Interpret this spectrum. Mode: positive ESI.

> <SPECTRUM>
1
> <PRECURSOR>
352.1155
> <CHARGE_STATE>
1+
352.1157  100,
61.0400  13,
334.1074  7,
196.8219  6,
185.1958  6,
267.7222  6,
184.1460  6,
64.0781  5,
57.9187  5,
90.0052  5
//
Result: The ion is C18H19NNaO5+. This ion alone may not settle the call. RT 3.6 min.

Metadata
Instrument: Q Exactive
Preparation in this study: Thermo Q Exactive, C18 reversed-phase UHPLC, positive polarity LC-MS/MS, 5 uL injection.
This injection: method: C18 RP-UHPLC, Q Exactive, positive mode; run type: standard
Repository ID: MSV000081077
